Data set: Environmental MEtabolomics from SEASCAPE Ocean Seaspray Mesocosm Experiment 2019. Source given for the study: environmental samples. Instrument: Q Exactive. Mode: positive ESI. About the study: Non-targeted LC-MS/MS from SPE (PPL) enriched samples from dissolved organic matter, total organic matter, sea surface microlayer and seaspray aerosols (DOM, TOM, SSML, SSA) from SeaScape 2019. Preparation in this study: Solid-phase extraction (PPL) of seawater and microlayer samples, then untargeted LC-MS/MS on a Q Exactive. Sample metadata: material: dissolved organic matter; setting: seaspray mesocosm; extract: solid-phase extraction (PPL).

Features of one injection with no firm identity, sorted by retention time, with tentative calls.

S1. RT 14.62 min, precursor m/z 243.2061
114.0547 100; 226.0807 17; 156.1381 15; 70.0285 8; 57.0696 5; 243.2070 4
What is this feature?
Assigned ions: 156.1381 C9H18NO+, 114.0547 C5H8NO2+. [M+H]+ of C13H26N2O2; best candidate, uncertain: N,N-dibutylmorpholine-4-carboxamide, CCCCN(CCCC)C(=O)N1CCOCC1. Estimated probability 0.52.
Structure candidates for C13H26N2O2 [M+H]+, most likely first: N,N-dibutylmorpholine-4-carboxamide, CCCCN(CCCC)C(=O)N1CCOCC1, p=52% | other, p=48%

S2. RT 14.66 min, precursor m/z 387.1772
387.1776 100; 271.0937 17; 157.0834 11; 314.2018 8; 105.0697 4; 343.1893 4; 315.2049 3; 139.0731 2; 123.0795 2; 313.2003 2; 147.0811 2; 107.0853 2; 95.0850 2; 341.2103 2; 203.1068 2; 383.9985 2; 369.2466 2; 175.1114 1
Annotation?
Ion formula probably C20H28NaO6+. This scan alone may not settle the call. Estimated probability 0.84.

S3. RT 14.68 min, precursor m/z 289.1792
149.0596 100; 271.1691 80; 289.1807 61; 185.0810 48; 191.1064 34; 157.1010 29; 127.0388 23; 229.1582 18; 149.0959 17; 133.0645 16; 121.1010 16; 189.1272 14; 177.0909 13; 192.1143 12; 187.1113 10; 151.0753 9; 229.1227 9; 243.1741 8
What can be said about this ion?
Fragment formulas: 271.1691 C18H23O2+, 229.1582 C16H21O+, 191.1064 C12H15O2+, 157.1010 C12H13+, 149.0596 C9H9O2+, 127.0388 C6H7O3+. Likely formula C18H24O3 ([M+H]+, ion C18H25O3+). Estimated probability 0.87.

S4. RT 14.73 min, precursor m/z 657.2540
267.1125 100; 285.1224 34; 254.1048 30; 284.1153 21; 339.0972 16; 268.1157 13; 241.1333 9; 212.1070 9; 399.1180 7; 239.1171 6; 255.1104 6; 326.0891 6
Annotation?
Main product ions: 399.1180 C20H19N2O7+, 339.0972 C18H15N2O5+, 285.1224 C16H17N2O3+, 267.1125 C16H15N2O2+, 241.1333 C15H17N2O+, 212.1070 C14H14NO+. Ion formula probably C35H37N4O9+. Estimated probability 0.69.

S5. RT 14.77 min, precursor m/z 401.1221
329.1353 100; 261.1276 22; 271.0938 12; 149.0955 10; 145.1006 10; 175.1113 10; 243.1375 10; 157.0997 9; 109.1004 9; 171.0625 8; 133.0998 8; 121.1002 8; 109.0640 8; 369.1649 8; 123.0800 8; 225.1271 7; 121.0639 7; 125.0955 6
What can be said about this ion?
Ion formula probably C21H21O8+. This scan alone may not settle the call.

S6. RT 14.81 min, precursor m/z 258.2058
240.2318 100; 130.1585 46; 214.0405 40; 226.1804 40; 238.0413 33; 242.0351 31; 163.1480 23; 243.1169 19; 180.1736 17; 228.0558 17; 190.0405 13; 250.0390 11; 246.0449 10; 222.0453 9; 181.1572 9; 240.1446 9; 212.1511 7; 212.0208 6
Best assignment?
Composition C14H28NO3+; not identified further. This scan alone may not settle the call.

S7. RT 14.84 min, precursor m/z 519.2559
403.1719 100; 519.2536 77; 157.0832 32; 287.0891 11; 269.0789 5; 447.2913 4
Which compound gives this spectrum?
Assigned ions: 403.1719 C20H28NaO7+, 157.0832 C6H14NaO3+. Ion formula probably C26H40NaO9+. Estimated probability 0.81.

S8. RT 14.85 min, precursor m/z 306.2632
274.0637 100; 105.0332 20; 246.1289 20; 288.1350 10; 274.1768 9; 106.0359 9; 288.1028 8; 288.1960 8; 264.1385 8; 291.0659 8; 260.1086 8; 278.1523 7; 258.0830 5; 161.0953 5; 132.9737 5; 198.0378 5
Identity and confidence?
Ion formula probably C16H36NO4+. This scan alone may not settle the call.

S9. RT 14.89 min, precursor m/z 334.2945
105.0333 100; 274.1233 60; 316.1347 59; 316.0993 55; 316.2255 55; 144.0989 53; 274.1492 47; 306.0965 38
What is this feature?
Ion formula probably C18H40NO4+.

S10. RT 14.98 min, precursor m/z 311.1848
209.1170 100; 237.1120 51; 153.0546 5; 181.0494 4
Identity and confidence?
Likely formula C17H26O5 ([M+H]+, ion C17H27O5+). Estimated probability 0.83.

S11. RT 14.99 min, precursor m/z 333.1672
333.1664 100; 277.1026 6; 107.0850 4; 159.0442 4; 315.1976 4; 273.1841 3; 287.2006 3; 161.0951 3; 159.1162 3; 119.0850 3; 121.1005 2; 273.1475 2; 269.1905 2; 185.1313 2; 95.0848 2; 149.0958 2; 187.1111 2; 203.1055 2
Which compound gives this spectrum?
Likely formula C17H26O5 ([M+Na]+, ion C17H26NaO5+). Another ion of the same compound would help confirm this. Estimated probability 0.76.

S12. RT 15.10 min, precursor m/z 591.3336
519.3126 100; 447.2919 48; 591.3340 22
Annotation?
Fragments: 519.3126 C24H48NaO10+, 447.2919 C21H44NaO8+. Ion formula probably C27H52NaO12+. Estimated probability 0.53.

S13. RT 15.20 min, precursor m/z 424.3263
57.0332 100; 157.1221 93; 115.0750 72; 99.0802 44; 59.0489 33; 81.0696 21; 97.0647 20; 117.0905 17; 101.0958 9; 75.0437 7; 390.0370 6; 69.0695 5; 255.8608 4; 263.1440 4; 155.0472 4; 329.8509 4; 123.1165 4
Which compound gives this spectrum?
Fragments: 157.1221 C9H17O2+, 57.0332 C3H5O+. [M+NH4]+ of C21H42O7; best candidate, uncertain: C=CCOCC(C)OCC(C)OCC(C)OCC(C)OCC(C)OCC(C)O. Estimated probability 0.62.
Structure candidates for C21H42O7 [M+NH4]+, most likely first: C=CCOCC(C)OCC(C)OCC(C)OCC(C)OCC(C)OCC(C)O, p=62% | C=CCOC(C)COC(C)COC(C)COC(C)COC(C)COC(C)CO (in silico), p=3% | other, p=35%

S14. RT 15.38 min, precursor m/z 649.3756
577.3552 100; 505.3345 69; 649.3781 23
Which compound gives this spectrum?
Ion formula probably C30H58NaO13+. Estimated probability 0.56.

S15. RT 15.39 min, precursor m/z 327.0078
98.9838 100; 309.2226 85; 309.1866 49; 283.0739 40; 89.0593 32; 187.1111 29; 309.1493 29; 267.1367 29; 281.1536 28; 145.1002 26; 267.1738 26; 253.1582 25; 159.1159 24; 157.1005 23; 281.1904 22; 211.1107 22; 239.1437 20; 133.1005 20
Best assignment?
Ion formula probably C9H19Cl3O4P+. This scan alone may not settle the call.

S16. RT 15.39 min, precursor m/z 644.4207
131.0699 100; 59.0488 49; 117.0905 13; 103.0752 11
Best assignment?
Peaks explained: 131.0699 C6H11O3+, 117.0905 C6H13O2+, 103.0752 C5H11O2+, 59.0488 C3H7O+. Likely formula C30H58O13 ([M+NH4]+, ion C30H62NO13+). Estimated probability 0.89.

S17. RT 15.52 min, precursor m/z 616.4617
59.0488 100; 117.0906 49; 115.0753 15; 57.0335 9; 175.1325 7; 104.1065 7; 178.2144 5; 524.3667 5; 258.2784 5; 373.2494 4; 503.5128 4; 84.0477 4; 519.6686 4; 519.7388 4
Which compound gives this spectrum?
[M+NH4]+ of C30H62O11, probably PPG (10), CC(O)COC(C)COC(C)COC(C)COC(C)COC(C)COC(C)COC(C)COC(C)COC(C)CO. Class: Organooxygen compounds. Estimated probability 0.79.
Structure candidates for C30H62O11 [M+NH4]+, most likely first: PPG (10), CC(O)COC(C)COC(C)COC(C)COC(C)COC(C)COC(C)COC(C)COC(C)COC(C)CO, p=79% | CC(O)COC(C)COC(C)COC(C)COC(C)COCC(C)OCC(C)OCC(C)OCC(C)OCC(C)O, p=6% | other, p=15%

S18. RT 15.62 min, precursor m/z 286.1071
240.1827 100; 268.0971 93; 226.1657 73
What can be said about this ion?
Ion formula probably C16H16NO4+.

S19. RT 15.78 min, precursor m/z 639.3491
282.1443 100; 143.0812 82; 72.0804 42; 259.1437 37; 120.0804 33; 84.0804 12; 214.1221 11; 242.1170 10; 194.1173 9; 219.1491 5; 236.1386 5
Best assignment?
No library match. Candidate ion formulas, none certain: C33H47N6O7+ (score 0.19, explains 98%). Low-mass fragments fit 143.0812 C6H11N2O2+, 120.0804 C8H10N+, 84.0804 C5H10N+, 72.0804 C4H10N+.

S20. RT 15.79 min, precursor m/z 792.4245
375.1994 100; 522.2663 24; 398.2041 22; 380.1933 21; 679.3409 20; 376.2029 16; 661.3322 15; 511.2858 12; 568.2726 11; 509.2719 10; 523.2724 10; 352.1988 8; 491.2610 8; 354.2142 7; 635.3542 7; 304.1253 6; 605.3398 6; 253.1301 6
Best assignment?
Main product ions: 679.3409 C33H48N6NaO8+, 398.2041 C20H29N3NaO4+, 380.1933 C20H27N3NaO3+, 352.1988 C19H27N3NaO2+. Likely formula C39H59N7O9 ([M+Na]+, ion C39H59N7NaO9+). Estimated probability 0.81.

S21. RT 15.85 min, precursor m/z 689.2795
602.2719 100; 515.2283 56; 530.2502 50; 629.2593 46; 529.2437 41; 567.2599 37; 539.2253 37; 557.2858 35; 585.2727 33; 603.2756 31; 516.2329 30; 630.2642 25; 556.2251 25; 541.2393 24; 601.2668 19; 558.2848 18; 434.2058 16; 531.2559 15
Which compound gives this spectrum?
Fragments: 629.2593 C34H37N4O8+, 539.2253 C30H35O9+, 529.2437 C30H33N4O5+, 515.2283 C29H31N4O5+. Likely formula C36H40N4O10 ([M+H]+, ion C36H41N4O10+). Estimated probability 0.72.

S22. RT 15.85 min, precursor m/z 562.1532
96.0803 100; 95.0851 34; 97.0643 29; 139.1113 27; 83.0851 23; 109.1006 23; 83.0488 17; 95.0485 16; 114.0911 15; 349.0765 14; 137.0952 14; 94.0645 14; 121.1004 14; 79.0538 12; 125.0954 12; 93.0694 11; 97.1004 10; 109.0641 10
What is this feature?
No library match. Candidate ion formulas, none certain: C26H28NO13+ (score 0.13, explains 88%). Low-mass fragments fit 139.1113 C9H15O+, 109.1006 C8H13+, 97.0643 C6H9O+, 96.0803 C6H10N+, 95.0851 C7H11+, 95.0485 C6H7O+, 83.0851 C6H11+, 83.0488 C5H7O+.

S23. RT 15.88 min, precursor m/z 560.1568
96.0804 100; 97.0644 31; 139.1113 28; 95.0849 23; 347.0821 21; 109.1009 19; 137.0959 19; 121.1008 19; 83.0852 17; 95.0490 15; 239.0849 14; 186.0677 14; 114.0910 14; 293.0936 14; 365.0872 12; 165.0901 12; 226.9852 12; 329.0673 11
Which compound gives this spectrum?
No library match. Formula: undetermined. Low-mass fragments fit 139.1113 C9H15O+, 137.0959 C9H13O+, 121.1008 C9H13+, 109.1009 C8H13+, 97.0644 C6H9O+, 96.0804 C6H10N+, 95.0849 C7H11+, 83.0852 C6H11+.

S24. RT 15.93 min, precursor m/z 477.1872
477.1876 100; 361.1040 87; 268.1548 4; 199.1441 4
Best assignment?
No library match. Formula: undetermined.

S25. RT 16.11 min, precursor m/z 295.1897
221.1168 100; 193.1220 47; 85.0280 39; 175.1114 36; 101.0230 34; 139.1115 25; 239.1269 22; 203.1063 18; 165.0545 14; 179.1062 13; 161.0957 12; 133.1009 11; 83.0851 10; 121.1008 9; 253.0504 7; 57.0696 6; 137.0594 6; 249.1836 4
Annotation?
Fragments: 221.1168 C13H17O3+, 193.1220 C12H17O2+, 175.1114 C12H15O+, 85.0280 C4H5O2+. Likely formula C17H26O4 ([M+H]+, ion C17H27O4+). Estimated probability 0.87.
